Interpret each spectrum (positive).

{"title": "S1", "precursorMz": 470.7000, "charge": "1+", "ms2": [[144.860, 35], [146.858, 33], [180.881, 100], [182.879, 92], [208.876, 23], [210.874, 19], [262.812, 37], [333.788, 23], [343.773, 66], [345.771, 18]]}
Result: Likely inorganic or metal-containing ion. (p = 0.80). Eluted at 51 s.

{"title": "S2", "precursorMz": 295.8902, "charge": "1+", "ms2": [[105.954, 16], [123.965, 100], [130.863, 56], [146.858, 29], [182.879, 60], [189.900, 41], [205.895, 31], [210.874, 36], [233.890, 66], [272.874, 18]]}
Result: Likely inorganic or metal-containing ion. (p = 0.80). Eluted at 52 s.

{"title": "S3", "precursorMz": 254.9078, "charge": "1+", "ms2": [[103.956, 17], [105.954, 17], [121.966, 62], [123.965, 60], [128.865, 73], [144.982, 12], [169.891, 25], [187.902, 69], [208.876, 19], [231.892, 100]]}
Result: Likely inorganic or metal-containing ion. (p = 0.80). Eluted at 51 s.

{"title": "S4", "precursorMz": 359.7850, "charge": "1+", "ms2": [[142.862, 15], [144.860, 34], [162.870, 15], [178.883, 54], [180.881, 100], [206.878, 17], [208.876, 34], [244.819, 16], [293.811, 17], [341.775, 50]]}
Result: Likely inorganic or metal-containing ion. (p = 0.65). Eluted at 52 s.

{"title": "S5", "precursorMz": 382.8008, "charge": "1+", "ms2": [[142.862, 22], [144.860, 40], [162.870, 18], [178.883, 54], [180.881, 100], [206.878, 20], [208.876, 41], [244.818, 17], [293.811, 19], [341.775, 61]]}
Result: Likely inorganic or metal-containing ion. (p = 0.80). Eluted at 51 s.

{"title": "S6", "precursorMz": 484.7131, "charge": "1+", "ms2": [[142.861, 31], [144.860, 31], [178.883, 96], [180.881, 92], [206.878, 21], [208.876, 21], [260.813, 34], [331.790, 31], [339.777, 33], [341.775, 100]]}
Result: Likely inorganic or metal-containing ion. (p = 0.80). Eluted at 51 s.

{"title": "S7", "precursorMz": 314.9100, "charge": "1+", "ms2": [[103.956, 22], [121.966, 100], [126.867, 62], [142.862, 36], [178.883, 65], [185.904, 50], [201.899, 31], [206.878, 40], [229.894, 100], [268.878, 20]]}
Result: Likely inorganic or metal-containing ion. (p = 0.80). Eluted at 53 s.

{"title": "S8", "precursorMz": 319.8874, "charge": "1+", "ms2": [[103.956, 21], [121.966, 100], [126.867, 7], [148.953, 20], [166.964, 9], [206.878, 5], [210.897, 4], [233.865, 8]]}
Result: Likely inorganic or metal-containing ion. (p = 0.65). Eluted at 52 s.

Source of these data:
MS platform: Q Exactive
Sample metadata: run type: standard; material: domoic acid standard
Study: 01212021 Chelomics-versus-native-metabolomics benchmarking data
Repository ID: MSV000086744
